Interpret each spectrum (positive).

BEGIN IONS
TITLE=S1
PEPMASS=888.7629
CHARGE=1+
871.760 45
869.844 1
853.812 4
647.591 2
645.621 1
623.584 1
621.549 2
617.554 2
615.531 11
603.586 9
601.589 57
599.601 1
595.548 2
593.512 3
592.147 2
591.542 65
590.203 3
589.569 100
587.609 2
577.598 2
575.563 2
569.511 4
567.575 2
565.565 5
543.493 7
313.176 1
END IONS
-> Best ion formula, uncertain: C55H102NO7+. This scan alone may not settle the call. Observed at 1528 s.

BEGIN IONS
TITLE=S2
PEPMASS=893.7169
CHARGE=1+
893.723 100 C55H98NaO7+ (precursor)
637.480 3 C39H66NaO5+
623.501 3
614.483 2
613.480 11
612.468 3
611.465 18
601.519 2 C39H69O4+
591.498 1 C37H67O5+
589.483 1 C37H65O5+
587.462 1 C35H64NaO5+
319.224 1 C18H32NaO3+
317.209 2 C18H30NaO3+
294.212 1
293.209 15 C16H30NaO3+
291.193 3 C16H28NaO3+
END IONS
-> Best ion formula, uncertain: C55H98NaO7+. Observed at 1528 s.

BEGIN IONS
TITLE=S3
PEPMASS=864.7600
816.192 3
621.482 5
608.437 5
607.434 4
599.504 4
598.520 3
597.488 6
591.498 61 C37H67O5+
577.517 76 C37H69O4+
567.449 3
565.481 100 C35H65O5+
549.485 3
519.440 18 C33H59O4+
367.333 3
316.195 17
315.193 33
313.269 4
305.936 3
289.178 4
251.257 3
239.238 4
235.204 6
217.194 4 C16H25+
135.116 5 C10H15+
123.116 6 C9H15+
121.101 8 C9H13+
109.101 8 C8H13+
95.085 6 C7H11+
END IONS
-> Likely formula C53H98O7 ([M+NH4]+, ion C53H102NO7+). Likely class: Glycerolipids. Observed at 1548 s.

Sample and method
Organism or sample type: Homo sapiens
MS platform: LTQ Velos ETD
This injection: material: blood plasma; clinical group: undiagnosed disease network participant (proband or relative); method: LC-MS/MS lipidomics positive mode
Dataset: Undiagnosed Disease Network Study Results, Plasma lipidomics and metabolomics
